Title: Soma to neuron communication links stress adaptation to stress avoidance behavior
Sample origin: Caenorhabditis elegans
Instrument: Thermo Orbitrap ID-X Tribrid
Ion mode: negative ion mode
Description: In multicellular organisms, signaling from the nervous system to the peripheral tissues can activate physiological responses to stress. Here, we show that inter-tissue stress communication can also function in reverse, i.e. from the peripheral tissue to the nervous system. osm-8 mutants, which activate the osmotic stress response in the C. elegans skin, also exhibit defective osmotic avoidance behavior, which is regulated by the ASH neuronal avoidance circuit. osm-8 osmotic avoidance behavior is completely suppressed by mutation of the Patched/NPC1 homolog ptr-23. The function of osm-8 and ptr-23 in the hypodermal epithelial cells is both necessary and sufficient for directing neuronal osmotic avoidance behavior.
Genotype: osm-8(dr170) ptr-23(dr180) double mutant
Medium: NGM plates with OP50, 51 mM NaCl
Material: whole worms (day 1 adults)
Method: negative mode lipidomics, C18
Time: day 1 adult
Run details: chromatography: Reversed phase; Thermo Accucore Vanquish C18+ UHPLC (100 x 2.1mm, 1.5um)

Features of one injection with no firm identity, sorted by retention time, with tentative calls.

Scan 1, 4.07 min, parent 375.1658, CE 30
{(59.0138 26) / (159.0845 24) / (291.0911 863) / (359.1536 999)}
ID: Ion formula probably C17H27O9-. This ion alone may not settle the call. Some main peaks are unassigned, so the spectrum may be mixed. The spectrum may be mixed.

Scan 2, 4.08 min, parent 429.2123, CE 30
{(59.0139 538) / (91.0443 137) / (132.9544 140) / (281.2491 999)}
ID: Ion formula probably C21H33O9-. This scan alone may not settle the call. Estimated probability 0.71. The spectrum may be mixed.
Peak formulas, by exact mass: m/z 59.0139 C2H3O2-

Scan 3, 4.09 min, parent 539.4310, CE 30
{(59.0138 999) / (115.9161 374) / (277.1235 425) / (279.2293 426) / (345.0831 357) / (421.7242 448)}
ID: Ion formula probably C32H59O6-. This scan alone may not settle the call. The spectrum may be mixed.

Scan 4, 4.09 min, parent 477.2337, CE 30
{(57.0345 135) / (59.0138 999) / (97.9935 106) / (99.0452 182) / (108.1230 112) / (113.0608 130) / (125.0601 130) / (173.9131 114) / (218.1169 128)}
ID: Ion formula probably C22H37O11-. Estimated probability 0.86. The spectrum may be mixed.
Peak formulas, by exact mass: m/z 125.0601 C7H9O2-; m/z 113.0608 C6H9O2-; m/z 99.0452 C5H7O2-; m/z 59.0138 C2H3O2-; m/z 57.0345 C3H5O-

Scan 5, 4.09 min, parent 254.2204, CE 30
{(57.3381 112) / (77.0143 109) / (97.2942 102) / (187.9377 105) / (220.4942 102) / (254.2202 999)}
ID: Ion formula probably C16H29O2-. The selected precursor is its M+1 isotope peak.

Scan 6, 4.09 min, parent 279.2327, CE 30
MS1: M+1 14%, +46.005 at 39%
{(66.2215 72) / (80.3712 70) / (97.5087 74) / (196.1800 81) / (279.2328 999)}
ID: Ion formula probably C18H31O2-. This scan alone may not settle the call.

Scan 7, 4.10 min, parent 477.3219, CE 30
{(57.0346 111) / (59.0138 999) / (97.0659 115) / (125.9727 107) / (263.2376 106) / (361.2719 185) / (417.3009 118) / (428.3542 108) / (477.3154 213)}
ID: Ion formula probably C28H45O6-. Estimated probability 0.65. The spectrum may be mixed.
Peak formulas, by exact mass: m/z 417.3009 C26H41O4- loss of C2H4O2; m/z 263.2376 C18H31O-; m/z 97.0659 C6H9O-; m/z 59.0138 C2H3O2-; m/z 57.0346 C3H5O-

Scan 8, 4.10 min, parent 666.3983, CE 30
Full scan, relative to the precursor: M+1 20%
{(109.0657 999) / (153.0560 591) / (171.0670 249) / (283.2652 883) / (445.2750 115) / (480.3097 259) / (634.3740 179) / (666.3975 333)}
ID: Losses from the precursor: CH4O to 634.3740. No confident formula. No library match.

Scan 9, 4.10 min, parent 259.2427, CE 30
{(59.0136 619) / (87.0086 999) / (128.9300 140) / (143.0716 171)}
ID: The ion is C19H31-. May be an in-source fragment. Some main peaks are unassigned, so the spectrum may be mixed. The spectrum may be mixed.

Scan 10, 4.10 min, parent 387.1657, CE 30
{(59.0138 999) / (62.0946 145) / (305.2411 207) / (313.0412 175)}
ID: Ion formula probably C18H27O9-. Estimated probability 0.76. The spectrum may be mixed.
Peak formulas, by exact mass: m/z 59.0138 C2H3O2-

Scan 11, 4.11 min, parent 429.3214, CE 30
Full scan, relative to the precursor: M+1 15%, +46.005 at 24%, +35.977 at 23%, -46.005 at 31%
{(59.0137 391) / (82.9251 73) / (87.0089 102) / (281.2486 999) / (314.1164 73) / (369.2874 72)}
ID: Ion formula probably C24H45O6-. This scan alone may not settle the call. Estimated probability 0.86.
Peak formulas, by exact mass: m/z 281.2486 C18H33O2-; m/z 87.0089 C3H3O3-; m/z 59.0137 C2H3O2-

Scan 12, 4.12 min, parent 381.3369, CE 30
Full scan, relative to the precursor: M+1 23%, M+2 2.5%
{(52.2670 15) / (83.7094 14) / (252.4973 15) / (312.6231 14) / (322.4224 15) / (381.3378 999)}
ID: The ion is C24H45O3-. This scan alone may not settle the call.

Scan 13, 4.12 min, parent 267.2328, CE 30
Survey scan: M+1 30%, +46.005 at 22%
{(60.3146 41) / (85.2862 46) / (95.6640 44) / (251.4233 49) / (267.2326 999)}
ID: The ion is C17H31O2-. This scan alone may not settle the call.

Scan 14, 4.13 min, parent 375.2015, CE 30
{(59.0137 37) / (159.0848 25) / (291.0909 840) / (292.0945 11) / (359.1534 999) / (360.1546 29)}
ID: Ion formula probably C18H31O8-. This scan alone may not settle the call. Some main peaks are unassigned, so the spectrum may be mixed. The spectrum may be mixed.

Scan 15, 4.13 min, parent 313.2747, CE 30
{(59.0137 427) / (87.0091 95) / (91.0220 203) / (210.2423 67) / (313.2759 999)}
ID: Ion formula probably C19H37O3-. This scan alone may not settle the call. Estimated probability 0.76. The spectrum may be mixed.
Peak formulas, by exact mass: m/z 313.2759 C19H37O3- precursor; m/z 87.0091 C3H3O3-; m/z 59.0137 C2H3O2-
